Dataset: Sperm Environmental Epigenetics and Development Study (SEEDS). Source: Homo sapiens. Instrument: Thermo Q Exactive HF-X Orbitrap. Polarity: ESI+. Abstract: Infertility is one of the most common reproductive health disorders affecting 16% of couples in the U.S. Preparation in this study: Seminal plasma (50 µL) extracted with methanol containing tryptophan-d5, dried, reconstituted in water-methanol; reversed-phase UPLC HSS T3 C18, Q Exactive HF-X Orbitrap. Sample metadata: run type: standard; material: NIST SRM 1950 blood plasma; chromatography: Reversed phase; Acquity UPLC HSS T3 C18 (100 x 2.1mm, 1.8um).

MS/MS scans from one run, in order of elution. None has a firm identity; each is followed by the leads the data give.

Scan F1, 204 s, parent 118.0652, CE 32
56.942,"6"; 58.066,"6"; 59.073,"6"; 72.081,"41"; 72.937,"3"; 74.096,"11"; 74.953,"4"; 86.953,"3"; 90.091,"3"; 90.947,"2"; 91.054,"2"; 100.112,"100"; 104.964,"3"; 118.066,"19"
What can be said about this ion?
Composition C8H8N+; not identified further. The spectrum may be mixed.

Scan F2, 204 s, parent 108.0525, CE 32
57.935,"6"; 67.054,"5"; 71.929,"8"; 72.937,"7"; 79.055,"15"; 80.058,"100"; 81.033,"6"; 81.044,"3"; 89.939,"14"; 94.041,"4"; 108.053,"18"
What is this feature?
Losses from the precursor: CO to 80.058. No confident formula. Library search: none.

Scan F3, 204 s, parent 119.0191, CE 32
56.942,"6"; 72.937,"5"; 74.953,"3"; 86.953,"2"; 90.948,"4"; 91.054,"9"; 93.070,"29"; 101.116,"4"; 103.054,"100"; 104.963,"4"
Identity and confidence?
Reads as inorganic or metal-containing ion. A better scan would help confirm this. The spectrum may be mixed.

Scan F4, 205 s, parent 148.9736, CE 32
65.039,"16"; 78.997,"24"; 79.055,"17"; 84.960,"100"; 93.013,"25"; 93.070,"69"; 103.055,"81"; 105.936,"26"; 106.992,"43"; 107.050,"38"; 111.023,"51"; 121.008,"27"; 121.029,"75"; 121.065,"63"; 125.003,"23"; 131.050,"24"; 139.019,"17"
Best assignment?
No confident formula. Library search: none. The spectrum may be mixed.

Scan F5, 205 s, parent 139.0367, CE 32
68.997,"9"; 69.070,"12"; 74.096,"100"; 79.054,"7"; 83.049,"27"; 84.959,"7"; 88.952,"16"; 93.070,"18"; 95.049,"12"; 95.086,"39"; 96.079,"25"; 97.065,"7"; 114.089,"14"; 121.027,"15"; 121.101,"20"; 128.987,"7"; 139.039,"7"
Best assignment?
Fragments with one fitting formula: 83.049 C5H7O+. No confident formula. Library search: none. The spectrum may be mixed.

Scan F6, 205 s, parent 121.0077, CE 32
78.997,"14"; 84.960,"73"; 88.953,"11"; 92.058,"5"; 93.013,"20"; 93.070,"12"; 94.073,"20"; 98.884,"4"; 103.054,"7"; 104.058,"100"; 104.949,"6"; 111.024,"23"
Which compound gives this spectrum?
No confident formula. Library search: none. The spectrum may be mixed.

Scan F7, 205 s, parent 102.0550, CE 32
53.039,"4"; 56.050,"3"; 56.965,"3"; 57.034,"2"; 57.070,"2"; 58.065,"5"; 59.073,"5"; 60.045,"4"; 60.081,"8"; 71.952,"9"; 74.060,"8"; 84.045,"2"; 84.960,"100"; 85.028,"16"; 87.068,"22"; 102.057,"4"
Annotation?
Fragments with one fitting formula: 85.028 C4H5O2+, 74.060 C3H8NO+, 58.065 C3H8N+. Commonly read as 85.028 (the acylcarnitine marker), though other structures fit. No confident formula. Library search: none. The spectrum may be mixed.

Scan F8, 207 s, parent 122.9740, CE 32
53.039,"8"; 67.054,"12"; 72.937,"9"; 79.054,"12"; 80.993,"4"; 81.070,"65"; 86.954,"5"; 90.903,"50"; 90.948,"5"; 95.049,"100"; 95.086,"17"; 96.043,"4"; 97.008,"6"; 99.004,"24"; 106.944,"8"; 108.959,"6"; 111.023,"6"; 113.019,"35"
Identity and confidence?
No confident formula. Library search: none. The spectrum may be mixed.

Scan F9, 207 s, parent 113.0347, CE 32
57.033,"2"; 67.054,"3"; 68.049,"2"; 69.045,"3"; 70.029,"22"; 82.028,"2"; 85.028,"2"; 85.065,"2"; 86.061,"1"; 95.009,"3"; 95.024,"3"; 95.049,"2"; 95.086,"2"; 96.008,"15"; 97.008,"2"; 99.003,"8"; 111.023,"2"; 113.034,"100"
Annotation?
Losses from the precursor: NH3 to 96.008, HNCO to 70.029. [M+H]+ of C4H4N2O2; best candidate, uncertain: Uracil, O=c1cc[nH]c(=O)[nH]1. The spectrum may be mixed.
Ranked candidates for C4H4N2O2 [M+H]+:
  Uracil, O=c1cc[nH]c(=O)[nH]1 (0.67)
  none of these (0.33)

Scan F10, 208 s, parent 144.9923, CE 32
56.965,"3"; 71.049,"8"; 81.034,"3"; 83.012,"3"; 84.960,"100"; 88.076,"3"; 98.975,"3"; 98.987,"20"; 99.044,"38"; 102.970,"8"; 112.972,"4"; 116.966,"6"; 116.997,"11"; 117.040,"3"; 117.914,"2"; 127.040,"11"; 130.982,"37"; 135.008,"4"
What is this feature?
Reads as inorganic or metal-containing ion. The spectrum may be mixed.

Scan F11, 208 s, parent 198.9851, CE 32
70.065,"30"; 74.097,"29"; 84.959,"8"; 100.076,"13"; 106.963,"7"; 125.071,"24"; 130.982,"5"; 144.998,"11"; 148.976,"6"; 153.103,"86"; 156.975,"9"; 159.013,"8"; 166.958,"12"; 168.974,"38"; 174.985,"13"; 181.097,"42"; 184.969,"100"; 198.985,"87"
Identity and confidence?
Reads as inorganic or metal-containing ion. A better scan would help confirm this. The spectrum may be mixed.

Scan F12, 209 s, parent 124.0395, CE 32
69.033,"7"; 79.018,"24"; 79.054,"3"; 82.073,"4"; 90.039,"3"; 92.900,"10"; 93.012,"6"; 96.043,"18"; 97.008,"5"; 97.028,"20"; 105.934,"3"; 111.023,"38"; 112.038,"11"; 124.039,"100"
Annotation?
Losses from the precursor: HCN to 97.028, CH3NO to 79.018. Composition C6H6NO2+; not identified further. A better scan would help confirm this. The spectrum may be mixed.

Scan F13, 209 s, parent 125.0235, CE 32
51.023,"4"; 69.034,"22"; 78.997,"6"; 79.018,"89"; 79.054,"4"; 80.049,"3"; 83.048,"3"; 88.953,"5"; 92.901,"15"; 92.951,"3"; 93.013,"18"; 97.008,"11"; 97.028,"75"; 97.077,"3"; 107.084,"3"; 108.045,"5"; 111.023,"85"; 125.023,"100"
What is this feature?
Losses from the precursor: CO to 97.028, CH2O2 to 79.018. Tentative composition C6H5O3+. The spectrum may be mixed.
Ranked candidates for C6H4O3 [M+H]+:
  4-oxopyran-3-carbaldehyde, O=Cc1coccc1=O (0.13)
  O=C1C=CC(O)=CC1=O (in silico) (0.06)
  none of these (0.81)

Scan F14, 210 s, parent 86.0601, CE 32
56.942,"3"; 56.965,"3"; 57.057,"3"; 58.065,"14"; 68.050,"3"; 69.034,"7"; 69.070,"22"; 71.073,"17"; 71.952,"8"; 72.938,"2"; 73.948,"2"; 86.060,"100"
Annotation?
Losses from the precursor: NH3 to 69.034, CO to 58.065. Composition C4H8NO+; not identified further. Possibly formed in the source. The spectrum may be mixed.

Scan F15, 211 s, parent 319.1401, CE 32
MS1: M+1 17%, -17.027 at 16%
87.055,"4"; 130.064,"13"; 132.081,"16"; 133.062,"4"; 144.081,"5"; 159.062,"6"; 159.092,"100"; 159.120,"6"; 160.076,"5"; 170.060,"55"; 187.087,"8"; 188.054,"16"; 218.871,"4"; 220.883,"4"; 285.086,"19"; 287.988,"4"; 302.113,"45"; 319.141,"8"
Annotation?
Losses from the precursor: NH3 to 302.113. Likely Trp-Asn, NC(=O)CC(NC(=O)C(N)Cc1c[nH]c2ccccc12)C(=O)O or a close isomer (C15H18N4O4, [M+H]+).
Ranked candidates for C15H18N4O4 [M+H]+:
  Trp-Asn, NC(=O)CC(NC(=O)C(N)Cc1c[nH]c2ccccc12)C(=O)O (0.77)
  none of these (0.23)

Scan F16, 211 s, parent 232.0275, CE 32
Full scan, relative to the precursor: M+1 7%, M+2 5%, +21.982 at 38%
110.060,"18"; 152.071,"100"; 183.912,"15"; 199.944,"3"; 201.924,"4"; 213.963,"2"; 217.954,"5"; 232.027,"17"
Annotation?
Losses from the precursor: SO3 to 152.071. [M+H]+ of C8H9NO5S, probably Paracetamol sulfate, CC(=O)Nc1ccc(OS(=O)(=O)O)cc1. Class: Organic sulfuric acids and derivatives.
Ranked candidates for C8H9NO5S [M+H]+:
  Paracetamol sulfate, CC(=O)Nc1ccc(OS(=O)(=O)O)cc1 (0.75)
  none of these (0.25)

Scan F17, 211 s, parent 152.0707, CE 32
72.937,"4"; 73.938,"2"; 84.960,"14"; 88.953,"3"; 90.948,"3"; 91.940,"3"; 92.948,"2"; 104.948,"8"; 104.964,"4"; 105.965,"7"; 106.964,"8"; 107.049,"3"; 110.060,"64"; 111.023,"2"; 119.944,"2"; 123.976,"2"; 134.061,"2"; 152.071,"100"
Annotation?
Losses from the precursor: C2H2O to 110.060. Tentative composition C8H10NO2+. Possibly formed in the source. The spectrum may be mixed.

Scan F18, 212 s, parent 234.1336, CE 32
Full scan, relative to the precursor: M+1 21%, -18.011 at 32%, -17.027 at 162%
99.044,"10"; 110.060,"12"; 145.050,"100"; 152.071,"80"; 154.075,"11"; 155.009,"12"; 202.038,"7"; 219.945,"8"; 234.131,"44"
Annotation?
Composition C10H20NO5+; not identified further. A better scan would help confirm this.

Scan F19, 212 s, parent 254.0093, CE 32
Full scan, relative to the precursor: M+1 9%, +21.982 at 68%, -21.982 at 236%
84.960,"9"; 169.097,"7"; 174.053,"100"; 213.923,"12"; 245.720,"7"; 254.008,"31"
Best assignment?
Losses from the precursor: SO3 to 174.053. [M+Na]+ of C8H9NO5S; a weak lead is Paracetamol sulfate, CC(=O)Nc1ccc(OS(=O)(=O)O)cc1 or something close to it.
Ranked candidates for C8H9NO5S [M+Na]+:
  Paracetamol sulfate, CC(=O)Nc1ccc(OS(=O)(=O)O)cc1 (0.41)
  none of these (0.59)

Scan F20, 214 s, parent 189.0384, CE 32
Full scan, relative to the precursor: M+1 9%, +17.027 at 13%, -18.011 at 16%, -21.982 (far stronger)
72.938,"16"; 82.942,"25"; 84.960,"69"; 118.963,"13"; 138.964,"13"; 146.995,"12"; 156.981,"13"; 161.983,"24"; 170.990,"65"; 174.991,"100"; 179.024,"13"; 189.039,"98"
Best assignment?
Composition C6H6N4NaO2+; not identified further. This ion alone may not settle the call.

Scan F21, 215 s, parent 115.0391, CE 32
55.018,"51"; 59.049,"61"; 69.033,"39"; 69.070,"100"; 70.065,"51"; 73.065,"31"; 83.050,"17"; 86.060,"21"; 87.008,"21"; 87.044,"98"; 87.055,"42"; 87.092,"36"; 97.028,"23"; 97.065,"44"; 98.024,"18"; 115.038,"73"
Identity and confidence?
Losses from the precursor: CO to 87.044, CH2O2 to 69.033, C2H4O2 to 55.018. Fragments with one fitting formula: 97.028 C5H5O2+, 87.044 C4H7O2+, 69.033 C4H5O+, 59.049 C3H7O+, 55.018 C3H3O+. No confident formula. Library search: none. The spectrum may be mixed.

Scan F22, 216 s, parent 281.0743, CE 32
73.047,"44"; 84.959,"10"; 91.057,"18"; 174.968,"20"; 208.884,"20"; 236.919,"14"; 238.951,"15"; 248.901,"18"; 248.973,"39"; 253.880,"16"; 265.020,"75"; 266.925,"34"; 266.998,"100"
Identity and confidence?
Reads as siloxane background ion. The spectrum may be mixed.

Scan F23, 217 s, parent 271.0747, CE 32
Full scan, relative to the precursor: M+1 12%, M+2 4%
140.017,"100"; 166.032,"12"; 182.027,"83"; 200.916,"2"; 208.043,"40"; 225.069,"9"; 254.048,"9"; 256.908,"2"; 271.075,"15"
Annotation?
[M+H]+ of C11H14N2O4S, probably 3-(Cystein-S-yl)paracetamol, CC(=O)Nc1ccc(O)c(SCC(N)C(=O)O)c1.
Ranked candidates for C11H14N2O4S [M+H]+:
  3-(Cystein-S-yl)paracetamol, CC(=O)Nc1ccc(O)c(SCC(N)C(=O)O)c1 (0.76)
  none of these (0.24)

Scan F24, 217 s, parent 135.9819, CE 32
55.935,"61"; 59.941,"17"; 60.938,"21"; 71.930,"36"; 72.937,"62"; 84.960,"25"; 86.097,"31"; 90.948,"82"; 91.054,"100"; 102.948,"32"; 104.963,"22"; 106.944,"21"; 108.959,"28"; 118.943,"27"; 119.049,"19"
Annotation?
Reads as inorganic or metal-containing ion. The spectrum may be mixed.

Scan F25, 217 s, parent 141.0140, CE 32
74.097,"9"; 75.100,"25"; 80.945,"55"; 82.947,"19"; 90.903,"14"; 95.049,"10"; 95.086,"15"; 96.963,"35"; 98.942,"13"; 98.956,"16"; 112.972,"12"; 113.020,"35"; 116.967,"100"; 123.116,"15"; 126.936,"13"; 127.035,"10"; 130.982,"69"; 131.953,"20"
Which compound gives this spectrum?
Reads as inorganic or metal-containing ion. The spectrum may be mixed.
